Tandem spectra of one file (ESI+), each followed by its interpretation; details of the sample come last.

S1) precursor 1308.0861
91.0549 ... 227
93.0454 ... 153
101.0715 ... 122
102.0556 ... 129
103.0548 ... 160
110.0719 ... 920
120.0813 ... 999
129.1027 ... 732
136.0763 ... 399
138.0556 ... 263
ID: Fragments with one fitting formula: 138.0556 C7H8NO2+, 136.0763 C8H10NO+, 129.1027 C6H13N2O+, 120.0813 C8H10N+, 110.0719 C5H8N3+, 103.0548 C8H7+, 102.0556 C4H8NO2+, 101.0715 C4H9N2O+, 93.0454 C5H5N2+, 91.0549 C7H7+. Often a marker: 136.0763 (tyrosine immonium), 120.0813 (phenylalanine immonium), 110.0719 (histidine immonium); isomers are possible. Formula: undetermined. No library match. Elutes at 153 s.

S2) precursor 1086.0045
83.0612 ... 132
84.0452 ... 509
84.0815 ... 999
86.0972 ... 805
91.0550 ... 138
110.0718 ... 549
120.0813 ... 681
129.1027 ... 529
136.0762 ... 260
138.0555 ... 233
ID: Fragments with one fitting formula: 138.0555 C7H8NO2+, 136.0762 C8H10NO+, 129.1027 C6H13N2O+, 120.0813 C8H10N+, 110.0718 C5H8N3+, 91.0550 C7H7+, 86.0972 C5H12N+, 84.0815 C5H10N+, 84.0452 C4H6NO+, 83.0612 C4H7N2+. Often a marker: 136.0762 (tyrosine immonium), 120.0813 (phenylalanine immonium), 110.0718 (histidine immonium); isomers are possible. Formula: undetermined. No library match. Elutes at 154 s.

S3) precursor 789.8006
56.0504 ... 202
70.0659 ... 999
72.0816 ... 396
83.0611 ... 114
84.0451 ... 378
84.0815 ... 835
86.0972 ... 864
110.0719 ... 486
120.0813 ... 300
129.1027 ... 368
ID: Fragments with one fitting formula: 129.1027 C6H13N2O+, 120.0813 C8H10N+, 110.0719 C5H8N3+, 86.0972 C5H12N+, 84.0815 C5H10N+, 84.0451 C4H6NO+, 83.0611 C4H7N2+, 72.0816 C4H10N+, 70.0659 C4H8N+, 56.0504 C3H6N+. Often a marker: 120.0813 (phenylalanine immonium), 110.0719 (histidine immonium), 84.0815 (lysine or pipecolate immonium); isomers are possible. Formula: undetermined. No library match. Elutes at 154 s.

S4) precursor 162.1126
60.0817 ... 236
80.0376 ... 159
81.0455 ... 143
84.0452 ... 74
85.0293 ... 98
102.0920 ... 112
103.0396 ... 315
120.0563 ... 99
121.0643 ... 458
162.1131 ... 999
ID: Precursor loses C3H9N to 103.0396, C2H4O2 to 102.0920. Fragments with one fitting formula: 103.0396 C4H7O3+, 102.0920 C5H12NO+, 60.0817 C3H10N+. Formula: undetermined. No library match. Elutes at 240 s.

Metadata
Source: Mus musculus
MS platform: Q Exactive Plus
Health: healthy
Latitude and longitude as deposited: 35.19 N, 97.44 W
Extract: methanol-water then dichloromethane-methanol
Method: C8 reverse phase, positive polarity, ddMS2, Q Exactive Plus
Material: lung tissue
Treatment: uninfected control
Project: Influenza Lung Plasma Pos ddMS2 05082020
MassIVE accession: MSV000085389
